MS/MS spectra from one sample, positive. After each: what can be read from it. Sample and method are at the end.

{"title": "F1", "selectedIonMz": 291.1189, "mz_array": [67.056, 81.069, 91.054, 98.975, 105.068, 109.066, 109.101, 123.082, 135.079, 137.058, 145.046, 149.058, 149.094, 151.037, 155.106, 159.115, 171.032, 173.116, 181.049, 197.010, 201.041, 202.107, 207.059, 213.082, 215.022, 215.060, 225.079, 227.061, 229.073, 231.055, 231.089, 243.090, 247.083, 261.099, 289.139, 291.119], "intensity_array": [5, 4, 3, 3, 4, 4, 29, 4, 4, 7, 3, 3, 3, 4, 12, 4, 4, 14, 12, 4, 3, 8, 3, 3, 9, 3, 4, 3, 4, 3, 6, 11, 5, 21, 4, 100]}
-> Best ion formula, uncertain: C14H20NaO5+. This scan alone may not settle the call. RT = 3.2 min.
Annotated peaks: 291.119 C14H20NaO5+ (precursor) | 225.079 C11H13O5+ (loss of C3H7Na) | 173.116 C9H17O3+ (loss of C5H3NaO2) | 151.037 C6H8NaO3+ (loss of C8H12O2) | 149.094 C8H14NaO+ (loss of C6H6O4) | 149.058 C7H10NaO2+ (loss of C7H10O3) | 145.046 C4H10NaO4+ (loss of C10H10O) | 135.079 C7H12NaO+ (loss of C7H8O4) | 123.082 C8H11O+ (loss of C6H9NaO4) | 109.101 C8H13+ (loss of C6H7NaO5) | 109.066 C7H9O+ (loss of C7H11NaO4) | 67.056 C5H7+
Candidates for C14H20O5 [M+Na]+, with the chance of each: CCCCCc1oc(CCC(=O)O)c(C(=O)O)c1C (10%) | CC1CCC2CC(=O)OC3OC4(C)CCC1C23OO4 (4%) | none of these (86%)

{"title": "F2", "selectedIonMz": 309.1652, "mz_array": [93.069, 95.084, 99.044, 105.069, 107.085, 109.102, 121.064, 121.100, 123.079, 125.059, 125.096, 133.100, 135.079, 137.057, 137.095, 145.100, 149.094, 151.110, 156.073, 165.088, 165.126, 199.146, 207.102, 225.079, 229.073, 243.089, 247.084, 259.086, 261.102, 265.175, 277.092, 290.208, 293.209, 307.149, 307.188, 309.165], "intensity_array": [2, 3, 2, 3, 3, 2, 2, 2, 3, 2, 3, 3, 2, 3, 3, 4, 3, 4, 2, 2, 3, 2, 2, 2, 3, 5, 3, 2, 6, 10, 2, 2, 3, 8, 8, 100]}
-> Best ion formula, uncertain: C15H26NaO5+. This spectrum alone may not be enough to confirm it. RT = 4.0 min.
Annotated peaks: 309.165 C15H26NaO5+ (precursor) | 265.175 C14H26NaO3+ (loss of CO2) | 165.088 C8H14NaO2+ (loss of C7H12O3) | 149.094 C8H14NaO+ (loss of C7H12O4) | 137.057 C6H10NaO2+ (loss of C9H16O3) | 109.102 C8H13+

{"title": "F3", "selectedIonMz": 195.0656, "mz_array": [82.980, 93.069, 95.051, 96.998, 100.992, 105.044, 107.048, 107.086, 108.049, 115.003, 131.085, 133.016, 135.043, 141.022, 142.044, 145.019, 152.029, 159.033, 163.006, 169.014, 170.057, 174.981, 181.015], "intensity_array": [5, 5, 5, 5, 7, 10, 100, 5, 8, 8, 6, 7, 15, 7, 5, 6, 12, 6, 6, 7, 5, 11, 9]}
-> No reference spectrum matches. Tentative formulas, best first: C10H11O4+ 0.52. Top candidate: [M+H]+ of C10H10O4. Assuming C10H11O4+: fragments: 135.043 C8H7O2+, 115.003 C4H3O4+, 107.086 C8H11+, 107.048 C7H7O+, 95.051 C6H7O+, 93.069 C7H9+. RT = 4.1 min

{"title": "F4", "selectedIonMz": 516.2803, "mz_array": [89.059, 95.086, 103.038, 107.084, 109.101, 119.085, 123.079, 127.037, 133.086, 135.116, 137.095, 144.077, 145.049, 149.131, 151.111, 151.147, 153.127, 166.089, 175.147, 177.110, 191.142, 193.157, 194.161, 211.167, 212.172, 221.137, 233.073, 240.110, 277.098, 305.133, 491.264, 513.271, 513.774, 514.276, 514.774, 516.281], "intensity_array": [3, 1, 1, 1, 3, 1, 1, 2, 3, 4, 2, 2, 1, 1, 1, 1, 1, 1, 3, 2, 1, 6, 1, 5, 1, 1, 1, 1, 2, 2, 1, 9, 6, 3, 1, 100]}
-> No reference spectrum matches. No confident formula. Small ions: 103.038 C4H7O3+, 95.086 C7H11+, 89.059 C4H9O2+. Often a marker: 89.059 (polyethylene glycol unit); isomers are possible. RT = 3.9 min

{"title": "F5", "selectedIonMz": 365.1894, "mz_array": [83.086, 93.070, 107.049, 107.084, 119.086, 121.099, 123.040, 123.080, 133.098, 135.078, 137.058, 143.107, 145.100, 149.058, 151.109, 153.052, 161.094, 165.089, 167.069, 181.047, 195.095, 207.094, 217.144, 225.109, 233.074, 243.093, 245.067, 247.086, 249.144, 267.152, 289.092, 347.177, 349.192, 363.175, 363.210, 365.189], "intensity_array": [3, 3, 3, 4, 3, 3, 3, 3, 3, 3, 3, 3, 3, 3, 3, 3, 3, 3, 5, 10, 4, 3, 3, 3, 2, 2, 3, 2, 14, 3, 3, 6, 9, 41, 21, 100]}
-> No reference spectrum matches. No confident formula. Precursor loses H2O to 347.177. Small ions: 83.086 C6H11+. RT = 4.2 min

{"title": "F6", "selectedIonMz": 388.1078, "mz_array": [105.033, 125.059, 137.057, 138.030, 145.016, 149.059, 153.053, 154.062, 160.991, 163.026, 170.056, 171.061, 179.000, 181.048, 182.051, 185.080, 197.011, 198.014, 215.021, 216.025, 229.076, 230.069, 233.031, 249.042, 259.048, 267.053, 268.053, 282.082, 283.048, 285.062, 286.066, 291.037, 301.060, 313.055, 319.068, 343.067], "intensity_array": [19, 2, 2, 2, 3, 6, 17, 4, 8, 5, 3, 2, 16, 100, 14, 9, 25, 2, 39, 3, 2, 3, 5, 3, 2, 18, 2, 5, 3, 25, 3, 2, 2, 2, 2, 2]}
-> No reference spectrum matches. Tentative formulas, best first: C16H22NO8S+ 0.18. RT = 3.7 min

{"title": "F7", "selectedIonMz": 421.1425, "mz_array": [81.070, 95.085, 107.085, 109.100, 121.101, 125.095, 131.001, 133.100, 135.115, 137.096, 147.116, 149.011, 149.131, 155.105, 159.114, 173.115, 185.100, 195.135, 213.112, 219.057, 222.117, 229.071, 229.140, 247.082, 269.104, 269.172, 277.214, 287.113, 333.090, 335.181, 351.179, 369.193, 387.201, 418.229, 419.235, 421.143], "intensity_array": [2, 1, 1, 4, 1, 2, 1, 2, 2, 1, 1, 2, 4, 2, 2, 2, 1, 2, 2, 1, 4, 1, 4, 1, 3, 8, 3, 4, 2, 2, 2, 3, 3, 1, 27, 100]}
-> Best ion formula, uncertain: C19H26NaO9+. Another ion of the same compound would help confirm this. RT = 4.5 min

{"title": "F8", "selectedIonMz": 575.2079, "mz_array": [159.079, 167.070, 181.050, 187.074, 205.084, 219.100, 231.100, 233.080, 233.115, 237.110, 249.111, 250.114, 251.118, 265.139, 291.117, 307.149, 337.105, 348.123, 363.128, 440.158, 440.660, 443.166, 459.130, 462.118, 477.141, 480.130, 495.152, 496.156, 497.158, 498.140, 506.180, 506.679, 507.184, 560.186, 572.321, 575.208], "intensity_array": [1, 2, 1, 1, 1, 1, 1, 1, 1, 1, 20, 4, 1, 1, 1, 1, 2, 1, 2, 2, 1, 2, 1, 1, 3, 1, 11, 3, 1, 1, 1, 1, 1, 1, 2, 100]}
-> [M+Na]+ of C27H36O12; probably Lyoniside, COc1cc(C2c3c(cc(OC)c(O)c3OC)CC(CO)C2COC2OCC(O)C(O)C2O)cc(OC)c1O or a near isomer. RT = 3.3 min.
Annotated peaks: 575.208 C27H36NaO12+ (precursor) | 459.130 C21H24NaO10+ (loss of C6H12O2) | 443.166 C22H28NaO8+ (loss of C5H8O4) | 337.105 C18H18NaO5+ | 181.050 C9H9O4+
Candidates for C27H36O12 [M+Na]+, with the chance of each: Lyoniside, COc1cc(C2c3c(cc(OC)c(O)c3OC)CC(CO)C2COC2OCC(O)C(O)C2O)cc(OC)c1O (25%) | COc1cc(C2c3c(cc(OC)c(OC4OCC(O)C(O)C4O)c3OC)CC(CO)C2CO)cc(OC)c1O (5%) | none of these (70%)

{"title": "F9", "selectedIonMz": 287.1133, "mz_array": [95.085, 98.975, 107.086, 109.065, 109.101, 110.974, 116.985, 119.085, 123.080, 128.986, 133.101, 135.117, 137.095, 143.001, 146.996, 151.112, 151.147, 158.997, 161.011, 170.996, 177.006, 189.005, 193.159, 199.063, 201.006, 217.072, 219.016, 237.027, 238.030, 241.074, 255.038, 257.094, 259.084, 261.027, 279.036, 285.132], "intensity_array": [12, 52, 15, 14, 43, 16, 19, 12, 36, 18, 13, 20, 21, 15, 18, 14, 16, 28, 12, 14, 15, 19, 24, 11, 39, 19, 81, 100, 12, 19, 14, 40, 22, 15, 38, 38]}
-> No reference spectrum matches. No confident formula. Precursor loses C2H4 to 259.084, C2H6O to 241.074. RT = 3.3 min

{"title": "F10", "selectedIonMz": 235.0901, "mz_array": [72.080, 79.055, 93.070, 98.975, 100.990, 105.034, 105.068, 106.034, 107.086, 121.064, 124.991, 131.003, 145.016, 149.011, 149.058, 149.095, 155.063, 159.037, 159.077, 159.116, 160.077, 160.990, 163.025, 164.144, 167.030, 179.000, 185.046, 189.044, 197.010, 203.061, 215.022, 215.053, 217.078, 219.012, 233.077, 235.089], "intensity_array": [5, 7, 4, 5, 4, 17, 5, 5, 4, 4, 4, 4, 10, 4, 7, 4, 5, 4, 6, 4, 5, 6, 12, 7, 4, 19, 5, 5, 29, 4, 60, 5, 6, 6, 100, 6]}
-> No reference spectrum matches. No confident formula. Small ions: 79.055 C6H7+, 72.080 C4H10N+. RT = 3.7 min

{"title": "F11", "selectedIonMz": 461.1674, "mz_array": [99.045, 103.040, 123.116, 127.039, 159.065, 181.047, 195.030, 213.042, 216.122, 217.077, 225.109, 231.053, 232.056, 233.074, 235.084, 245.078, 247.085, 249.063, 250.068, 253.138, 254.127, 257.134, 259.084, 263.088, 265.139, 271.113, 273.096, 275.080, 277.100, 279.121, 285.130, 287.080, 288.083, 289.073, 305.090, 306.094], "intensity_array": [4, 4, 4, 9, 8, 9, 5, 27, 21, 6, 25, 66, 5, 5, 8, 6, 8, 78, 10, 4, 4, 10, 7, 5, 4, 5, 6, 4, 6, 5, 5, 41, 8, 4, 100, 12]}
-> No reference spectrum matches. Tentative formulas, best first: C21H25N4O8+ 0.10. RT = 3.0 min

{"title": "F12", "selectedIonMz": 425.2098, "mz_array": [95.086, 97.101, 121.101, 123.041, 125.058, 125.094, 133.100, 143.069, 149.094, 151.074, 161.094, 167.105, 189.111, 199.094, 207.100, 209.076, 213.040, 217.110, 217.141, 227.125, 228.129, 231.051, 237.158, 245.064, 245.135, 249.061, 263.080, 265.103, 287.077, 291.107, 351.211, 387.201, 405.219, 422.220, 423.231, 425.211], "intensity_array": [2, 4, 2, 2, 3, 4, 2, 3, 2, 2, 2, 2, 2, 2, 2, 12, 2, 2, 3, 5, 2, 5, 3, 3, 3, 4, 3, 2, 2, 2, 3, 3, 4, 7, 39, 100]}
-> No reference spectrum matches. No confident formula. Small ions: 97.101 C7H13+, 95.086 C7H11+. RT = 4.4 min

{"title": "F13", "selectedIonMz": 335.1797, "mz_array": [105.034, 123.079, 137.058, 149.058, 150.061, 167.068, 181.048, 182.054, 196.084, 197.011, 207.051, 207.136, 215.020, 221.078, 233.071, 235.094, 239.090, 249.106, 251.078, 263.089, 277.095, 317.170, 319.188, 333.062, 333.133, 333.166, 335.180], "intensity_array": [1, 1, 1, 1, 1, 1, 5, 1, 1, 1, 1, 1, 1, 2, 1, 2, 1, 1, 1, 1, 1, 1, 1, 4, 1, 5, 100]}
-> Best ion formula, uncertain: C18H27N2O2S+. This spectrum alone may not be enough to confirm it. RT = 3.9 min

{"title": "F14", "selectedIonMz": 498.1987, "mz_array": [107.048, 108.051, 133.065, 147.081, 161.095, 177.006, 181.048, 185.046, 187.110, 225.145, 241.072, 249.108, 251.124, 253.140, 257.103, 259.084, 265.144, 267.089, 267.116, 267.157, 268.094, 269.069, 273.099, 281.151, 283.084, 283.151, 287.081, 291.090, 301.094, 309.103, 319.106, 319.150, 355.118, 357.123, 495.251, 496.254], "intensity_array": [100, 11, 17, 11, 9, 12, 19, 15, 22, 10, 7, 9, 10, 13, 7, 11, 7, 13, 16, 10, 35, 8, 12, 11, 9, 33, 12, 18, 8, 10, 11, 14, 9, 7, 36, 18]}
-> Best ion formula, uncertain: C23H32NO11+. RT = 3.6 min.
Annotated peaks: 357.123 C16H21O9+ (loss of C7H11NO2) | 355.118 C20H19O6+ (loss of C3H13NO5) | 301.094 C13H17O8+ (loss of C10H15NO3) | 291.090 C8H19O11+ | 283.151 C22H19+ | 283.084 C13H15O7+ | 281.151 C19H21O2+ | 273.099 C12H17O7+ | 267.157 C15H23O4+ | 267.116 C21H15+ | 267.089 C13H15O6+ | 265.144 C15H21O4+ | 257.103 C12H17O6+ | 241.072 C11H13O6+ | 187.110 C13H15O+ | 185.046 C8H9O5+ | 181.048 C9H9O4+ | 161.095 C11H13O+ | 147.081 C10H11O+ | 133.065 C9H9O+ | 107.048 C7H7O+

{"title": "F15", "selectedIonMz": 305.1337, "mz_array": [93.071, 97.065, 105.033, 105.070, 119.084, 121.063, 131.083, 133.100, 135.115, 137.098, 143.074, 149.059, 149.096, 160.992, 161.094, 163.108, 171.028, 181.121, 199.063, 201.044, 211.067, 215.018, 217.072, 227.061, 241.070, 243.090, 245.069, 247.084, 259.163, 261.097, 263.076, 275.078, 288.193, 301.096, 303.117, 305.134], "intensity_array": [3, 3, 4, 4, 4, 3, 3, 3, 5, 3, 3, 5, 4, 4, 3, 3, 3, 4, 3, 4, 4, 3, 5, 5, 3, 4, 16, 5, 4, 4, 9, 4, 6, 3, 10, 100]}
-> Best ion formula, uncertain: C15H22NaO5+. This scan alone may not settle the call. RT = 3.8 min

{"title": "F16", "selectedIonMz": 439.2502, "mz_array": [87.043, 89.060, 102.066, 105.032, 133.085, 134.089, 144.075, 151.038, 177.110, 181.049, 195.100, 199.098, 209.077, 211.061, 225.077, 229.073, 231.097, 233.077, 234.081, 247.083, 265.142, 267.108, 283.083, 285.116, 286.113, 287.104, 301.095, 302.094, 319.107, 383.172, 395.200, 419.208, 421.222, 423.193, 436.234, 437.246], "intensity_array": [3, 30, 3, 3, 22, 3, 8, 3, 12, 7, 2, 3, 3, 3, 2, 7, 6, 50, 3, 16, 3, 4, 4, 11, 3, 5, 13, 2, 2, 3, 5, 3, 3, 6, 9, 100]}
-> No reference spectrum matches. No confident formula. Small ions: 144.075 C5H10N3O2+, 89.060 C4H9O2+. Often a marker: 89.060 (polyethylene glycol unit); isomers are possible. RT = 3.8 min

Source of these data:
Acquired on: impact
Method: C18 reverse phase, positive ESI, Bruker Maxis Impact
Run type: blank
Title: SEED Grants - - Fecal
MassIVE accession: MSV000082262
